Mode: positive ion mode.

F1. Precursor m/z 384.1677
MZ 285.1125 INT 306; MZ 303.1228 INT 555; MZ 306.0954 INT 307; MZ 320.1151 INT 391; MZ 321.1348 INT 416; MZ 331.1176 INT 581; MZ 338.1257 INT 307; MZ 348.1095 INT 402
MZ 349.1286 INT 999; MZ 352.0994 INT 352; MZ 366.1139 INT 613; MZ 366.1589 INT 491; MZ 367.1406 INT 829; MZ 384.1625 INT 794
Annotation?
Losses from the precursor: NH3 to 367.1406, C2H6O to 338.1257. Retention 178 s.

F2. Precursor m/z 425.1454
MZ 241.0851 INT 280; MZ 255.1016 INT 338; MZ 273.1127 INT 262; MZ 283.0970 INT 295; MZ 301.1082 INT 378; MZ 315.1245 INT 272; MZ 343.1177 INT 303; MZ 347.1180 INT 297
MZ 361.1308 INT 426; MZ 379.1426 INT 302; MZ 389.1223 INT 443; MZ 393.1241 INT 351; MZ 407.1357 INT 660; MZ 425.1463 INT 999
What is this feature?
C20H25O10+; most likely C20H24O10 as [M+H]+. No structure assigned. A better scan would help confirm this. (p = 0.80). Retention 179 s.
Fragment ions: 241.0851 = C15H13O3+; 255.1016 = C16H15O3+; 273.1127 = C16H17O4+; 283.0970 = C17H15O4+; 343.1177 = C19H19O6+ loss of CH6O4; 389.1223 = C20H21O8+ loss of 2 H2O; 425.1463 = C20H25O10+ (precursor)

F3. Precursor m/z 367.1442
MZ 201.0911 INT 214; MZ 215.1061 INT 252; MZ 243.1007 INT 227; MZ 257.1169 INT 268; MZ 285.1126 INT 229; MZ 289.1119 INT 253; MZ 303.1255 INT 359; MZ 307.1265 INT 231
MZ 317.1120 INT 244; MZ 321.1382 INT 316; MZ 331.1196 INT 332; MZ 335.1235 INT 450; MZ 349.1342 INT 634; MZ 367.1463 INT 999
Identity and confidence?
Ion formula probably C21H20FN2O3+. A better scan would help confirm this. (p = 0.66). Retention 179 s.
Fragment ions: 201.0911 = C13H13O2+; 215.1061 = C14H15O2+; 243.1007 = C15H15O3+; 257.1169 = C16H17O3+; 331.1196 = C21H17NO3+•; 349.1342 = C21H18FN2O2+ loss of H2O; 367.1463 = C21H20FN2O3+ (precursor)

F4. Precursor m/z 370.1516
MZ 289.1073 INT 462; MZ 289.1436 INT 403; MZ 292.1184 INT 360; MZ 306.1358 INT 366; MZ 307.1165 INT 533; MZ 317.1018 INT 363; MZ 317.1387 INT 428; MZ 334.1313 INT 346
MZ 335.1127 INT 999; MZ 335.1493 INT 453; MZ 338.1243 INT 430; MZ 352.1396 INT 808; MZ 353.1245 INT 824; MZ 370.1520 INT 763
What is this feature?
Ion formula probably C18H20N5O4+. A better scan would help confirm this. (p = 0.68). Retention 180 s.
Fragment ions: 289.1073 = C17H13N4O+ loss of CH7NO3; 292.1184 = C16H14N5O+ loss of C2H6O3; 306.1358 = C17H16N5O+ loss of CH2O2 + H2O; 335.1127 = C18H15N4O3+ loss of H2O + NH3; 338.1243 = C17H16N5O3+ loss of CH4O; 352.1396 = C18H18N5O3+ loss of H2O; 353.1245 = C18H17N4O4+ loss of NH3; 370.1520 = C18H20N5O4+ (precursor)

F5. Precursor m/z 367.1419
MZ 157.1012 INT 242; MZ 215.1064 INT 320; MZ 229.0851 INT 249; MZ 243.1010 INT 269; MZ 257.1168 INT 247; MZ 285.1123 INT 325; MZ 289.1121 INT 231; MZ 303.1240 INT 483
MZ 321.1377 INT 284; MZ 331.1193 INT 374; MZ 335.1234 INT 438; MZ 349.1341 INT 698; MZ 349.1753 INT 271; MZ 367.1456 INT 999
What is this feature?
Losses from the precursor: CH2O2 to 321.1377. Small ions: 157.1012 C12H13+. Retention 181 s.

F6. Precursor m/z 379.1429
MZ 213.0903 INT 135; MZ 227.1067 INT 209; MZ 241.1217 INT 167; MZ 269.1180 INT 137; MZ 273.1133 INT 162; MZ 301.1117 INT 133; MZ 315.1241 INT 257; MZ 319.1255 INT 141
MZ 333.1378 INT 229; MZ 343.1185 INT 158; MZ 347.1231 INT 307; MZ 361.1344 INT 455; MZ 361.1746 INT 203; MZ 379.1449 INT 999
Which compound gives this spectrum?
Losses from the precursor: CH2O2 to 333.1378. Retention 181 s.

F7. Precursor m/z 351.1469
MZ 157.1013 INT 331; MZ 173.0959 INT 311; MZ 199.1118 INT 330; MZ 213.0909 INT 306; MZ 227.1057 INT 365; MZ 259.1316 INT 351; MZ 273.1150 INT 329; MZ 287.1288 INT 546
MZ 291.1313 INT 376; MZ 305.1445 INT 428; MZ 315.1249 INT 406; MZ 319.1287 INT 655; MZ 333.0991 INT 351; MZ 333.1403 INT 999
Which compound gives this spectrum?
Probably not a sample metabolite as such: calcium adduct ion, CaC12H29N3O4S+. (p = 0.58). Retention 182 s.

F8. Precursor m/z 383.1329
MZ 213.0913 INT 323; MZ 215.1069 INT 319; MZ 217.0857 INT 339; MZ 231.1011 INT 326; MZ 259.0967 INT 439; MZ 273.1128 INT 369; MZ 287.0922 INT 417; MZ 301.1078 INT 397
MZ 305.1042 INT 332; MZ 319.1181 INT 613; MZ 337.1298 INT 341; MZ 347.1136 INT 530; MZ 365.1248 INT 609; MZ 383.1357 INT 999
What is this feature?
C18H23O9+; most likely C18H22O9 as [M+H]+. No structure assigned. (p = 0.87). Retention 185 s.
Fragment ions: 213.0913 = C14H13O2+; 215.1069 = C14H15O2+; 217.0857 = C13H13O3+; 231.1011 = C14H15O3+; 259.0967 = C15H15O4+; 273.1128 = C16H17O4+; 287.0922 = C16H15O5+ loss of C2H8O4; 301.1078 = C17H17O5+ loss of CH6O4; 319.1181 = C17H19O6+ loss of CH2O2 + H2O; 347.1136 = C18H19O7+ loss of 2 H2O; 383.1357 = C18H23O9+ (precursor)

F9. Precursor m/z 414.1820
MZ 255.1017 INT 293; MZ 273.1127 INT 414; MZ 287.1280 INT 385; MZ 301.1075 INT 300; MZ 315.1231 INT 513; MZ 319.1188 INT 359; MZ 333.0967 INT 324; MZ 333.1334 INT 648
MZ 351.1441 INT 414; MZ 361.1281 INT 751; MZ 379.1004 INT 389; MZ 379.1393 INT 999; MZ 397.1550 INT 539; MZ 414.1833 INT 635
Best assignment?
Reads as metal adduct ion. (p = 0.75). Retention 185 s.

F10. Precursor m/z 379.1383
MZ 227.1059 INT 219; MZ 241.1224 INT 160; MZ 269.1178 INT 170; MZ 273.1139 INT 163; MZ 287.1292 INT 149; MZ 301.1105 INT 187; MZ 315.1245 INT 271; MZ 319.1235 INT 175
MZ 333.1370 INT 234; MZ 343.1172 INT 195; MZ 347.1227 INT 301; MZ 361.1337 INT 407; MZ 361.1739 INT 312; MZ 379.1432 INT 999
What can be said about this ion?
Losses from the precursor: 2 H2O to 343.1172. Retention 185 s.

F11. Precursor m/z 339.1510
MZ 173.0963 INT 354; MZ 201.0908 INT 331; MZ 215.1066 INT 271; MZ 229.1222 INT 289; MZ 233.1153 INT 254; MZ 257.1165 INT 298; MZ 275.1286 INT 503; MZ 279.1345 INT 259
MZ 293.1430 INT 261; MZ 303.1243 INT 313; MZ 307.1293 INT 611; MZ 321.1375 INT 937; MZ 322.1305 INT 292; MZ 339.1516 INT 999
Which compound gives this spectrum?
Probably not a sample metabolite as such: calcium adduct ion, CaC11H29N3O4S+. (p = 0.60). Retention 186 s.

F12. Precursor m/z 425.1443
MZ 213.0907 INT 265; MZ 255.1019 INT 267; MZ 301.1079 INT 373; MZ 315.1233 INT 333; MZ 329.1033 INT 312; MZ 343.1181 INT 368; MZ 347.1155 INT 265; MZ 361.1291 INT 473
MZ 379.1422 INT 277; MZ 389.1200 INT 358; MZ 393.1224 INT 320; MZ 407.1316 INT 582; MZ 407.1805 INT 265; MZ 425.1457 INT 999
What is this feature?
C20H25O10+; most likely C20H24O10 as [M+H]+. No structure assigned. A better scan would help confirm this. (p = 0.82). Retention 186 s.
Fragment ions: 213.0907 = C14H13O2+; 255.1019 = C16H15O3+; 301.1079 = C17H17O5+; 315.1233 = C18H19O5+; 343.1181 = C19H19O6+ loss of CH6O4; 361.1291 = C19H21O7+ loss of CH2O2 + H2O; 425.1457 = C20H25O10+ (precursor)

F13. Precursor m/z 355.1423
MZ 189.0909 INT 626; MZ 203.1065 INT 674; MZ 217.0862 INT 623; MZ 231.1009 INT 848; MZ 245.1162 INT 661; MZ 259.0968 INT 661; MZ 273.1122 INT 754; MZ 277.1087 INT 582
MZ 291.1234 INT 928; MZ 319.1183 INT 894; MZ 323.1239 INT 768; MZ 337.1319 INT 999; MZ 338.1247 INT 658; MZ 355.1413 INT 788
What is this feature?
Probably not a sample metabolite as such: calcium adduct ion, CaC14H25N3O5+. (p = 0.64). Retention 187 s.

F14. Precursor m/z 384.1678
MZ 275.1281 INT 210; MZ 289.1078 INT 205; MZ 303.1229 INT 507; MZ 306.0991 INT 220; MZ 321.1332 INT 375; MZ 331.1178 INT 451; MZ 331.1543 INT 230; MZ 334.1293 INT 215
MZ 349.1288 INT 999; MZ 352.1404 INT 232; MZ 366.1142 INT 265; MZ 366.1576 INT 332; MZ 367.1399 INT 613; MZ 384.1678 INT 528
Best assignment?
Reads as metal adduct ion. A better scan would help confirm this. (p = 0.54). Retention 188 s.

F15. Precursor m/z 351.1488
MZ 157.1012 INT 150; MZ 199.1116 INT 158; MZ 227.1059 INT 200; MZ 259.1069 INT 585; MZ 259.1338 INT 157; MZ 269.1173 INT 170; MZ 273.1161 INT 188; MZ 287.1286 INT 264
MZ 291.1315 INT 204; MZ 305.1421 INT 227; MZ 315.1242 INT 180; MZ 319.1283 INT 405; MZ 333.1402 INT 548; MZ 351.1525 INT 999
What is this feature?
Probably not a sample metabolite as such: calcium adduct ion, CaC12H29N3O4S+. (p = 0.58). Retention 188 s.

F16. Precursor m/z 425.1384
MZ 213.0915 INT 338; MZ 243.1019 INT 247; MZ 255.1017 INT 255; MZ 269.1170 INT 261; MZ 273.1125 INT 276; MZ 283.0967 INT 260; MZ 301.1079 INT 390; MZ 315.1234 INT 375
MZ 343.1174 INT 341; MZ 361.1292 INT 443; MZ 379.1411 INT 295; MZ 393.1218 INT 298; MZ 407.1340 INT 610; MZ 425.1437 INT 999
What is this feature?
Probably not a sample metabolite as such: calcium adduct ion, CaC15H31NO8S+. (p = 0.70). Retention 189 s.

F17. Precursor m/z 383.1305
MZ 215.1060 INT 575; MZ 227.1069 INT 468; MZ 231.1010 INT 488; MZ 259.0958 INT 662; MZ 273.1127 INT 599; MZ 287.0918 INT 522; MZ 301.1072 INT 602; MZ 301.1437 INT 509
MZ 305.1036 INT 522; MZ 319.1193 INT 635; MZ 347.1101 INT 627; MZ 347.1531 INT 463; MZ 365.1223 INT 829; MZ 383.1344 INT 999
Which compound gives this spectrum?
Probably not a sample metabolite as such: calcium adduct ion, CaC18H28O4Cl+. (p = 0.62). Retention 189 s.

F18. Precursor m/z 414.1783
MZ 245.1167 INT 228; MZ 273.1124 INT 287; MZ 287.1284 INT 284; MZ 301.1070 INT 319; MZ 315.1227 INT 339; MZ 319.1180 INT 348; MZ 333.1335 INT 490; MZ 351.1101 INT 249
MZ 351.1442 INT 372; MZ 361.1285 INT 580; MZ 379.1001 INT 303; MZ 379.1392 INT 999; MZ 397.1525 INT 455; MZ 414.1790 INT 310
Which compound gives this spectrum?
Reads as metal adduct ion. A better scan would help confirm this. (p = 0.72). Retention 189 s.

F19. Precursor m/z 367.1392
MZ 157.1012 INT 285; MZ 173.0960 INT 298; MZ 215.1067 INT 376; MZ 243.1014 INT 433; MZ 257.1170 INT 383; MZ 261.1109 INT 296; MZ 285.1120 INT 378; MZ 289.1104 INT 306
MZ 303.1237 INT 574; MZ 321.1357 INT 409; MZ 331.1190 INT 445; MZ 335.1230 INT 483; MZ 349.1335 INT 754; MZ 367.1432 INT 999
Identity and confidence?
Losses from the precursor: 2 H2O to 331.1190, CH2O2 + H2O to 303.1237. Small ions: 157.1012 C12H13+. Retention 190 s.

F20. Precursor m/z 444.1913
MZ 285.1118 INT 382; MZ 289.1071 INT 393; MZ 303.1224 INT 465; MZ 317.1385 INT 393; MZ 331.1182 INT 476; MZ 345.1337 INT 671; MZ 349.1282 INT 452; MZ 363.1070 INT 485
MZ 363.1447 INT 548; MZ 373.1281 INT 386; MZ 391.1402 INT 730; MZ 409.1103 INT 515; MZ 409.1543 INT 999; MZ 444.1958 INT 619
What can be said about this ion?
Losses from the precursor: H2O + NH3 to 409.1543. Retention 191 s.

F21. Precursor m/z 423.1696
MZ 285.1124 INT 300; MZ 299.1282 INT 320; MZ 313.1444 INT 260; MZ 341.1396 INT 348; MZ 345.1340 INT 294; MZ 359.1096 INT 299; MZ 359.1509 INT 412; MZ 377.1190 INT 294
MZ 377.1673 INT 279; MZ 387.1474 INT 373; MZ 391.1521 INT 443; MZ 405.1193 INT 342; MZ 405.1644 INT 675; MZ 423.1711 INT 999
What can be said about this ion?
Probably not a sample metabolite as such: calcium adduct ion, CaC17H34NO6Cl+. (p = 0.55). Retention 191 s.

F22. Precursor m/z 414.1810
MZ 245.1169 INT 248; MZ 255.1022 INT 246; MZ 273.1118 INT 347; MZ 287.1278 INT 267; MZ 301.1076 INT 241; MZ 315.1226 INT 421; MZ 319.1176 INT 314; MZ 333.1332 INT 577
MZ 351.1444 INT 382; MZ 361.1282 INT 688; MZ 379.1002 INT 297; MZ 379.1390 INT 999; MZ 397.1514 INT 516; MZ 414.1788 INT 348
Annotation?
Reads as metal adduct ion. (p = 0.74). Retention 192 s.

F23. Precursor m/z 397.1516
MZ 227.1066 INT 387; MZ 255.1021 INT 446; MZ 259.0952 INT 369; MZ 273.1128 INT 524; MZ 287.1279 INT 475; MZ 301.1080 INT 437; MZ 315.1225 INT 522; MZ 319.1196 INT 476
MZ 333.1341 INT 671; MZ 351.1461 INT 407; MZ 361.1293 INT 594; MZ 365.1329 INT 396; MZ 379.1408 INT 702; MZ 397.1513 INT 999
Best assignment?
Probably not a sample metabolite as such: calcium adduct ion, CaC15H32NO6Cl+. (p = 0.68). Retention 192 s.

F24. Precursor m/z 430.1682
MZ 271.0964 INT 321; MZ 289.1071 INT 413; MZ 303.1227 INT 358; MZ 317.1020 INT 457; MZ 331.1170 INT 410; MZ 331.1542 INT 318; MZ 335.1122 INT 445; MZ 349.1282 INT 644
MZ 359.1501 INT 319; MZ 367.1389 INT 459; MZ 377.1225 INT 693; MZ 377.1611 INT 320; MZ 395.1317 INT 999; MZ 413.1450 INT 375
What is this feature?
C19H28NO10+; most likely C19H24O10 as [M+NH4]+. No structure assigned. (p = 0.97). Retention 192 s.
Fragment ions: 271.0964 = C16H15O4+; 289.1071 = C16H17O5+; 303.1227 = C17H19O5+; 317.1020 = C17H17O6+; 331.1170 = C18H19O6+ loss of CH9NO4; 335.1122 = C17H19O7+ loss of C2H9NO3; 349.1282 = C18H21O7+ loss of CH7NO3; 367.1389 = C18H23O8+ loss of CH5NO2; 377.1225 = C19H21O8+ loss of 2 H2O + NH3; 413.1450 = C19H25O10+ loss of NH3

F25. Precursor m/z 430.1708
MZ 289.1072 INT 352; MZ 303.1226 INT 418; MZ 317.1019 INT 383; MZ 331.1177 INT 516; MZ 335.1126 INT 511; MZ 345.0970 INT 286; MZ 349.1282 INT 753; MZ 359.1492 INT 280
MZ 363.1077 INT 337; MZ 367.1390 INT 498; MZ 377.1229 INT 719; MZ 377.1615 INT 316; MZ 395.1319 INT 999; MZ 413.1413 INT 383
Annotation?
C19H28NO10+; most likely C19H24O10 as [M+NH4]+. No structure assigned. (p = 0.94). Retention 193 s.
Fragment ions: 289.1072 = C16H17O5+; 303.1226 = C17H19O5+; 317.1019 = C17H17O6+; 331.1177 = C18H19O6+ loss of CH9NO4; 335.1126 = C17H19O7+ loss of C2H9NO3; 345.0970 = C18H17O7+ loss of CH11NO3; 349.1282 = C18H21O7+ loss of CH7NO3; 363.1077 = C18H19O8+ loss of CH9NO2; 367.1390 = C18H23O8+ loss of CH5NO2; 377.1229 = C19H21O8+ loss of 2 H2O + NH3

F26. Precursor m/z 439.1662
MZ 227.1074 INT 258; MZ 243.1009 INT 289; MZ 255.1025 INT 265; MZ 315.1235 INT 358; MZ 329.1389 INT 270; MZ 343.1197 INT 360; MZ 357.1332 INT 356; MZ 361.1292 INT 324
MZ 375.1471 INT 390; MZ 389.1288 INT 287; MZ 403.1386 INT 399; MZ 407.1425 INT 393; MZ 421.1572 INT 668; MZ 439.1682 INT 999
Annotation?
Probably not a sample metabolite as such: calcium adduct ion, CaC17H35O8S+. (p = 0.61). Retention 193 s.

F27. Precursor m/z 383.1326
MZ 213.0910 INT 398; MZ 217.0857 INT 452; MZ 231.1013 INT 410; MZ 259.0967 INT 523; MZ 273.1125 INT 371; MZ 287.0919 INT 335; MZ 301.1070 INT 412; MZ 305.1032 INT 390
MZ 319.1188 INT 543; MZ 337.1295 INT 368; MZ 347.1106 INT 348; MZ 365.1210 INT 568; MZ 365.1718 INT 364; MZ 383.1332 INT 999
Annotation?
C18H23O9+; most likely C18H22O9 as [M+H]+. No structure assigned. (p = 0.86). Retention 194 s.
Fragment ions: 213.0910 = C14H13O2+; 217.0857 = C13H13O3+; 231.1013 = C14H15O3+; 259.0967 = C15H15O4+; 273.1125 = C16H17O4+; 287.0919 = C16H15O5+ loss of C2H8O4; 301.1070 = C17H17O5+ loss of CH6O4; 383.1332 = C18H23O9+ (precursor)

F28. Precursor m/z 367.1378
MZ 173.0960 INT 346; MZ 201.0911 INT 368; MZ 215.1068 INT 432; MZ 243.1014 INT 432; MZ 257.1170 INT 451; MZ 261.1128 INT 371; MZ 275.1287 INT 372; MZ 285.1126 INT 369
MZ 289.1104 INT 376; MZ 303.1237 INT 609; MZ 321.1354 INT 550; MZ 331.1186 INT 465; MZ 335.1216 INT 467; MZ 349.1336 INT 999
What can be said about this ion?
Not annotated. Retention 195 s.

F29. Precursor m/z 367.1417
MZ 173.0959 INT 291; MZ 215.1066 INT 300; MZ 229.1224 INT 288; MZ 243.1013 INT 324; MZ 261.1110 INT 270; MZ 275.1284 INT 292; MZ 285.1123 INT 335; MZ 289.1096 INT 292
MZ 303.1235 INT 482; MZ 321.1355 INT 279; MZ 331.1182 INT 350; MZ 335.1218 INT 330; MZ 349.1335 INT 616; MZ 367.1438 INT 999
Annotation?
Losses from the precursor: CH2O2 to 321.1355. Retention 195 s.

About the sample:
Source given for the study: environmental samples
MS platform: Q Exactive
Sample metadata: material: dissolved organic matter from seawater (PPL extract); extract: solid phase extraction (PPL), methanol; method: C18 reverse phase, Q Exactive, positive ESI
Study: Lab ETNP 2017 and 2018
Accession: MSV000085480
